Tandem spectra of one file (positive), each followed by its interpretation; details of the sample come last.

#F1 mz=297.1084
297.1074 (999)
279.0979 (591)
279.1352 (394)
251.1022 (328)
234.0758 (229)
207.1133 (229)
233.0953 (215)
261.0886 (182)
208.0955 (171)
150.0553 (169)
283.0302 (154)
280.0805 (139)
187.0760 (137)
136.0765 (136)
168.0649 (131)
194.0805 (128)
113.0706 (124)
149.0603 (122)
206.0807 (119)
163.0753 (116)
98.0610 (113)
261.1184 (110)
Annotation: Likely formula C13H16N2O6 ([M+H]+, ion C13H17N2O6+). Elutes at 1.0 min.

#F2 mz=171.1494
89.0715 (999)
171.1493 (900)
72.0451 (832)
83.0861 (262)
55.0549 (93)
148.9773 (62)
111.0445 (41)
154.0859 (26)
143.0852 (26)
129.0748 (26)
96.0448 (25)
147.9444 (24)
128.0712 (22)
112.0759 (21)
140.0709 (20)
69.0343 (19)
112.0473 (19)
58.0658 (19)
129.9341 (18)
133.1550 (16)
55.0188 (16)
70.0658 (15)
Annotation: Likely formula C9H18N2O ([M+H]+, ion C9H19N2O+). Elutes at 1.1 min.
Peaks: 55.0549 C4H7+; 72.0451 C3H6NO+; 83.0861 C6H11+; 89.0715 C3H9N2O+; 171.1493 precursor
Chance of each structure for C9H18N2O [M+H]+: 3-Cyclohexyl-1,1-dimethylurea, CN(C)C(=O)NC1CCCCC1: 0.14; none of these: 0.86

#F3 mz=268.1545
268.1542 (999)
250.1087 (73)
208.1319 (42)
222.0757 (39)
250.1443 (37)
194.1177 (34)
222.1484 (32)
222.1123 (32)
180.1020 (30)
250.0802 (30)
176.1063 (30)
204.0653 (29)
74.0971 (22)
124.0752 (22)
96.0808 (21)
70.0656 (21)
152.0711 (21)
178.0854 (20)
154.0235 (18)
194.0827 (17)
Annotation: Likely formula C14H21NO4 ([M+H]+, ion C14H22NO4+). Elutes at 1.1 min.

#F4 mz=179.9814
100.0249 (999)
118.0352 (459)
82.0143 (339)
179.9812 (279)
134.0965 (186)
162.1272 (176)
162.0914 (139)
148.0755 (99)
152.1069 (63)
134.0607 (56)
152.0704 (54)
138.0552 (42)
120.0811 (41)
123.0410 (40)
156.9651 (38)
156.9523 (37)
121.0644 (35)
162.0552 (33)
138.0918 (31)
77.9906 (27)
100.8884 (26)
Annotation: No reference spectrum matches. No formula scored well. Neutral losses: SO3 to 100.0249. Elutes at 1.0 min.

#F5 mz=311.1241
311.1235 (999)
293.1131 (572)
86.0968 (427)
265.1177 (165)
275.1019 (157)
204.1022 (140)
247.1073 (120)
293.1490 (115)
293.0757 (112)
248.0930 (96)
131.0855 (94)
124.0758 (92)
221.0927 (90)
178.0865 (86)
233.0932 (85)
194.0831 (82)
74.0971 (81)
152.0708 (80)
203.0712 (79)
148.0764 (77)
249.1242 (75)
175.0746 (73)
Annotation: Likely formula C14H18N2O6 ([M+H]+, ion C14H19N2O6+). Elutes at 1.0 min.
Peaks: 74.0971 C4H12N+; 86.0968 C5H12N+; 124.0758 C7H10NO+; 131.0855 C10H11+; 148.0764 C9H10NO+; 152.0708 C8H10NO2+; 178.0865 C10H12NO2+; 203.0712 C12H11O3+; 204.1022 C12H14NO2+; 221.0927 C11H13N2O3+; 233.0932 C12H13N2O3+; 248.0930 C13H14NO4+; 249.1242 C13H17N2O3+; 311.1235 precursor

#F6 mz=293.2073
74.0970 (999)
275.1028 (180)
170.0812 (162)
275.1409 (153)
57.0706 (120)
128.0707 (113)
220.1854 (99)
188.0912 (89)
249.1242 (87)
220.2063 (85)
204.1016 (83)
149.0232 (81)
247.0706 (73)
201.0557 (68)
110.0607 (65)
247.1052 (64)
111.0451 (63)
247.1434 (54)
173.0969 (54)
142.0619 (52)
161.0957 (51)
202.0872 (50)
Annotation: Best ion formula, uncertain: C13H29N2O5+. This ion alone may not settle the call. Elutes at 1.1 min.
Peaks: 57.0706 C4H9+; 74.0970 C4H12N+; 110.0607 C6H8NO+; 111.0451 C6H7O2+; 128.0707 C6H10NO2+; 161.0957 C11H13O+

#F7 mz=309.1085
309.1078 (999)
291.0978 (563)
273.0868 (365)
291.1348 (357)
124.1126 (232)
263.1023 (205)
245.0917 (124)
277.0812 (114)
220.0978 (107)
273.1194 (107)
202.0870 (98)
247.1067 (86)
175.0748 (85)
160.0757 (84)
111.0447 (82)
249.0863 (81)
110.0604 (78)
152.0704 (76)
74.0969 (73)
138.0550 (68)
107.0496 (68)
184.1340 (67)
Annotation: Likely formula C14H16N2O6 ([M+H]+, ion C14H17N2O6+). Elutes at 1.1 min.
Peaks: 74.0969 C4H12N+; 107.0496 C7H7O+; 110.0604 C6H8NO+; 111.0447 C6H7O2+; 124.1126 C8H14N+; 138.0550 C7H8NO2+; 152.0704 C8H10NO2+; 160.0757 C10H10NO+; 202.0870 C12H12NO2+; 220.0978 C12H14NO3+; 291.0978 C14H15N2O5+; 309.1078 precursor
Chance of each structure for C14H16N2O6 [M+H]+: Indicaxanthin, O=C([O-])C1=CC(=CC=[N+]2CCCC2C(=O)O)CC(C(=O)O)N1: 0.15; O=CNC1=C(O)CC2C(=O)C(C(=O)O)C(O)N(C3CC3)C2=C1: 0.03; none of these: 0.82

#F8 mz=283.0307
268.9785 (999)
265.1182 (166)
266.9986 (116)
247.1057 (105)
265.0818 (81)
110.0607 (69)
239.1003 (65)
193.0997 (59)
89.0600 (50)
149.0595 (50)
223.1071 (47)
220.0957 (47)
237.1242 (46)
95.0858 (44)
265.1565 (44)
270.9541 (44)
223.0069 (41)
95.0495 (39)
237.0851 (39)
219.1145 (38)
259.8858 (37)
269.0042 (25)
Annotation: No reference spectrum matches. No formula scored well. Elutes at 1.2 min.

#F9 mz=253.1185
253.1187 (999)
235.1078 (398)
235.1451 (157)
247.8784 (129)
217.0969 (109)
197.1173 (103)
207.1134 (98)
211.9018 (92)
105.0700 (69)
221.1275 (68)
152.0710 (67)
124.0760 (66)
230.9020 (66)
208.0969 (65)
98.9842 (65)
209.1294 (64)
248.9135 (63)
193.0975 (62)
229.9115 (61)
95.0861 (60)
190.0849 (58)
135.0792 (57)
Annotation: Best ion formula, uncertain: C12H17N2O4+. Elutes at 1.1 min.
Peaks: 95.0861 C7H11+; 105.0700 C8H9+; 124.0760 C7H10NO+; 152.0710 C8H10NO2+; 193.0975 C10H13N2O2+; 197.1173 C11H17O3+; 207.1134 C11H15N2O2+; 208.0969 C11H14NO3+; 209.1294 C11H17N2O2+; 217.0969 C12H13N2O2+; 235.1078 C12H15N2O3+; 253.1187 precursor

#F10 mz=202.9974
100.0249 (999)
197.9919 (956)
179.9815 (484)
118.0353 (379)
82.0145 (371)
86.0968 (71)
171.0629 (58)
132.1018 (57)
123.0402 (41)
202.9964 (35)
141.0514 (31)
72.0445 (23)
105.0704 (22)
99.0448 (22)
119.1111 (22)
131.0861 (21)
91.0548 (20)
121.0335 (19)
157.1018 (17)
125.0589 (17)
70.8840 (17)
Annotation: Probably not a sample metabolite as such: magnesium adduct ion, MgC4H7N2O4S+. Elutes at 1.1 min.

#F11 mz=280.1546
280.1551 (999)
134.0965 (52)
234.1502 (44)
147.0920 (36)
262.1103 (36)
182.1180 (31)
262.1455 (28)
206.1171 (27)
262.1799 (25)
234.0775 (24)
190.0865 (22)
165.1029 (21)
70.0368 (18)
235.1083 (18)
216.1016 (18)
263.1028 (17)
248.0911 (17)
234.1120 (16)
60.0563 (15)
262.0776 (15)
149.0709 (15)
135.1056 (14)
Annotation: Best ion formula, uncertain: C15H22NO4+. Elutes at 1.1 min.

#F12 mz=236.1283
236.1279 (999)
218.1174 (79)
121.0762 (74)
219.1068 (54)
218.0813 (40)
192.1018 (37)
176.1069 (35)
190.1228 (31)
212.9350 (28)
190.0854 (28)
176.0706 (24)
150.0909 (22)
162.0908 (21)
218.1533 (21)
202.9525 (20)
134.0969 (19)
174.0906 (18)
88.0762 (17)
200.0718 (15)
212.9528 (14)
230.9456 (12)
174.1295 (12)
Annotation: Best ion formula, uncertain: C13H18NO3+. Elutes at 1.0 min.

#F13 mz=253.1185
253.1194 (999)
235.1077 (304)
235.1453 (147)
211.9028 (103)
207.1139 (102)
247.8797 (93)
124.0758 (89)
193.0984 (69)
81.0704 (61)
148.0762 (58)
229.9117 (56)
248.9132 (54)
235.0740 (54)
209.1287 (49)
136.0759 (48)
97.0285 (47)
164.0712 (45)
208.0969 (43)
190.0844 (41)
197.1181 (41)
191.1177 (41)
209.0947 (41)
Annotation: Best ion formula, uncertain: C12H17N2O4+. Elutes at 1.0 min.
Peaks: 81.0704 C6H9+; 97.0285 C5H5O2+; 124.0758 C7H10NO+; 136.0759 C8H10NO+; 148.0762 C9H10NO+; 164.0712 C9H10NO2+; 191.1177 C11H15N2O+; 193.0984 C10H13N2O2+; 197.1181 C11H17O3+; 207.1139 C11H15N2O2+; 208.0969 C11H14NO3+; 209.1287 C11H17N2O2+; 235.1077 C12H15N2O3+; 253.1194 precursor

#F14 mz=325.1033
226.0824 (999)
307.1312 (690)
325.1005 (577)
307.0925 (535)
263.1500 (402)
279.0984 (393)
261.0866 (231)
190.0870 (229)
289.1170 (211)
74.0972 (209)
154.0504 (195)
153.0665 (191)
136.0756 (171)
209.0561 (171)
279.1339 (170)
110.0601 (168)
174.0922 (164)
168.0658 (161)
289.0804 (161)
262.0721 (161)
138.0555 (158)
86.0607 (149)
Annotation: Best ion formula, uncertain: C14H17N2O7+. This scan alone may not settle the call. Elutes at 1.1 min.
Peaks: 74.0972 C4H12N+; 86.0607 C4H8NO+; 110.0601 C6H8NO+; 136.0756 C8H10NO+; 138.0555 C7H8NO2+; 153.0665 C7H9N2O2+; 154.0504 C7H8NO3+; 168.0658 C8H10NO3+; 174.0922 C11H12NO+; 190.0870 C11H12NO2+; 209.0561 C9H9N2O4+; 262.0721 C13H12NO5+; 279.0984 C13H15N2O5+; 307.0925 C14H15N2O6+; 325.1005 precursor
Chance of each structure for C14H16N2O7 [M+H]+: Portulacaxanthin I, O=C(O)C1=CC(=CC=[N+]2CC(O)CC2C(=O)[O-])CC(C(=O)O)N1: 0.07; COc1cc(N2C(=O)NC(CC(=O)O)C2=O)cc(OC)c1OC: 0.06; none of these: 0.87

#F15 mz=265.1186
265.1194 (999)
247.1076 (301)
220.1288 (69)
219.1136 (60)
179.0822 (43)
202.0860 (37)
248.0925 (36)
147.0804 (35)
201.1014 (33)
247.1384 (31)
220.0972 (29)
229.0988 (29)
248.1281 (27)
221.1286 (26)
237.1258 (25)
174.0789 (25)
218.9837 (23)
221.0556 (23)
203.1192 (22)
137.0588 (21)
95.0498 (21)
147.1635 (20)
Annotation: Likely formula C13H16N2O4 ([M+H]+, ion C13H17N2O4+). Elutes at 1.1 min.
Peaks: 95.0498 C6H7O+; 147.0804 C10H11O+; 179.0822 C9H11N2O2+; 202.0860 C12H12NO2+; 203.1192 C12H15N2O+; 219.1136 C12H15N2O2+; 220.0972 C12H14NO3+; 221.0556 C10H9N2O4+; 221.1286 C12H17N2O2+; 229.0988 C13H13N2O2+; 247.1076 C13H15N2O3+; 248.0925 C13H14NO4+; 265.1194 precursor

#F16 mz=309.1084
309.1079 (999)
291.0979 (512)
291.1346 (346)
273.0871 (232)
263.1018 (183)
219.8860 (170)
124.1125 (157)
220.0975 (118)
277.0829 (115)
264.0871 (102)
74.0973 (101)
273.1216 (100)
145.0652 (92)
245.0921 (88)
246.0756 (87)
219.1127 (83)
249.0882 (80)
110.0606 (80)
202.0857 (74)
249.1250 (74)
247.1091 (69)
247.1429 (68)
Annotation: Likely formula C14H16N2O6 ([M+H]+, ion C14H17N2O6+). Elutes at 1.1 min.
Peaks: 74.0973 C4H12N+; 110.0606 C6H8NO+; 124.1125 C8H14N+; 145.0652 C10H9O+; 219.1127 C12H15N2O2+; 220.0975 C12H14NO3+; 245.0921 C13H13N2O3+; 247.1091 C13H15N2O3+; 249.0882 C12H13N2O4+; 264.0871 C13H14NO5+; 273.0871 C14H13N2O4+; 277.0829 C13H13N2O5+; 291.0979 C14H15N2O5+; 309.1079 precursor
Chance of each structure for C14H16N2O6 [M+H]+: Indicaxanthin, O=C([O-])C1=CC(=CC=[N+]2CCCC2C(=O)O)CC(C(=O)O)N1: 0.15; O=CNC1=C(O)CC2C(=O)C(C(=O)O)C(O)N(C3CC3)C2=C1: 0.03; none of these: 0.82

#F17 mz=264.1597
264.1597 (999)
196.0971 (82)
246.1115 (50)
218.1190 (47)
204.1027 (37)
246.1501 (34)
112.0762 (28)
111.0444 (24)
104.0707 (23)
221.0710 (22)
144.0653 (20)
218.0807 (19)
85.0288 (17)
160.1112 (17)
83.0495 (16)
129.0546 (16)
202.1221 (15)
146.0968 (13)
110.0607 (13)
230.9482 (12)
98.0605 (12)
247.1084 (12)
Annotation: Best ion formula, uncertain: C15H22NO3+. Elutes at 1.0 min.
Peaks: 83.0495 C5H7O+; 85.0288 C4H5O2+; 98.0605 C5H8NO+; 104.0707 C4H10NO2+; 110.0607 C6H8NO+; 111.0444 C6H7O2+; 112.0762 C6H10NO+; 129.0546 C6H9O3+; 144.0653 C6H10NO3+; 146.0968 C10H12N+; 196.0971 C10H14NO3+; 204.1027 C12H14NO2+; 218.1190 C13H16NO2+; 246.1501 C15H20NO2+; 264.1597 precursor

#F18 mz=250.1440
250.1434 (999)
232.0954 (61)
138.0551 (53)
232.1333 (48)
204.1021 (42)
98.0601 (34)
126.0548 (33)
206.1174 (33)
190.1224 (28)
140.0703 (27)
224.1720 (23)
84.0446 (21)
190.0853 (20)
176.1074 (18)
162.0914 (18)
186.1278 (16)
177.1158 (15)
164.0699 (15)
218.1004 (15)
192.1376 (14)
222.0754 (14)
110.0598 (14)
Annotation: Ion formula C14H20NO3+; adduct and structure open. Elutes at 1.1 min.
Peaks: 84.0446 C4H6NO+; 98.0601 C5H8NO+; 110.0598 C6H8NO+; 126.0548 C6H8NO2+; 138.0551 C7H8NO2+; 140.0703 C7H10NO2+; 162.0914 C10H12NO+; 176.1074 C11H14NO+; 177.1158 C11H15NO+•; 186.1278 C13H16N+; 190.1224 C12H16NO+; 204.1021 C12H14NO2+; 206.1174 C12H16NO2+; 232.1333 C14H18NO2+; 250.1434 precursor

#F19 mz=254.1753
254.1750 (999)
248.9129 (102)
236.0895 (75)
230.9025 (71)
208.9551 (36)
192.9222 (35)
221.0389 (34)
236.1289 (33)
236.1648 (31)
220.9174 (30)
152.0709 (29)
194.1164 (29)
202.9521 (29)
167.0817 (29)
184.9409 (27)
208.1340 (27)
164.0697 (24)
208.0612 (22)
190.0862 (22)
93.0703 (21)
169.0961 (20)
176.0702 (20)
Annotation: Best ion formula, uncertain: C14H24NO3+. This scan alone may not settle the call. Elutes at 1.0 min.

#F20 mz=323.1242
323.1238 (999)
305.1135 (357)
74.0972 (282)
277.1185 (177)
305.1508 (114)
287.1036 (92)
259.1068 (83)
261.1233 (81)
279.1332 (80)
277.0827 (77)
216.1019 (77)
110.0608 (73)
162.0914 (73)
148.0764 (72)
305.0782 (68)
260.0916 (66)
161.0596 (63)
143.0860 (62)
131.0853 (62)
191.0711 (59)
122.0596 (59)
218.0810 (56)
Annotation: Likely formula C15H18N2O6 ([M+H]+, ion C15H19N2O6+). Elutes at 1.1 min.
Peaks: 74.0972 C4H12N+; 110.0608 C6H8NO+; 122.0596 C7H8NO+; 131.0853 C10H11+; 143.0860 C11H11+; 148.0764 C9H10NO+; 161.0596 C10H9O2+; 162.0914 C10H12NO+; 191.0711 C11H11O3+; 216.1019 C13H14NO2+; 218.0810 C12H12NO3+; 259.1068 C11H17NO6+•; 261.1233 C14H17N2O3+; 277.0827 C13H13N2O5+; 277.1185 C14H17N2O4+; 287.1036 C15H15N2O4+; 305.1135 C15H17N2O5+; 323.1238 precursor

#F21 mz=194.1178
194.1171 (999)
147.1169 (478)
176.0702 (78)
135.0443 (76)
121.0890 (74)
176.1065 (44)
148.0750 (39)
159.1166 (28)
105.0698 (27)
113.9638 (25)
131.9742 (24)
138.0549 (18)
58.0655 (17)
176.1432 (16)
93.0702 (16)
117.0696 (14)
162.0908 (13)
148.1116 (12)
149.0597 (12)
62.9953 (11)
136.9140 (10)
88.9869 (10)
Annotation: Ion formula C11H16NO2+; adduct and structure open. Elutes at 1.1 min.

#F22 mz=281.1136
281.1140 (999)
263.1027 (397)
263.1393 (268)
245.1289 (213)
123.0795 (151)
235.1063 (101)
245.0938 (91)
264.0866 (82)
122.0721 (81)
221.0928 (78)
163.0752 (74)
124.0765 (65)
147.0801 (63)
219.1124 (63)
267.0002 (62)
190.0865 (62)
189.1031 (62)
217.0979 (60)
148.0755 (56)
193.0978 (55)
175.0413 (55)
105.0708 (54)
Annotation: Ion formula C13H17N2O5+; adduct and structure open. This scan alone may not settle the call. Elutes at 1.1 min.
Peaks: 105.0708 C8H9+; 122.0721 C8H10O+•; 124.0765 C7H10NO+; 147.0801 C10H11O+; 148.0755 C9H10NO+; 163.0752 C10H11O2+; 189.1031 C11H13N2O+; 190.0865 C11H12NO2+; 193.0978 C10H13N2O2+; 217.0979 C12H13N2O2+; 221.0928 C11H13N2O3+; 245.0938 C13H13N2O3+; 263.1027 C13H15N2O4+; 264.0866 C13H14NO5+; 281.1140 precursor

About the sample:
Source given for the study: environmental samples
Acquired on: Q Exactive HF
Preparation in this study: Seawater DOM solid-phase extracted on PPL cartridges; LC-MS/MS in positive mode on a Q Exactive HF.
Material: seawater dissolved organic matter
Method: LC-MS/MS positive mode, Q Exactive HF
Extract: PPL solid-phase extraction
Setting: ocean cast 12
Data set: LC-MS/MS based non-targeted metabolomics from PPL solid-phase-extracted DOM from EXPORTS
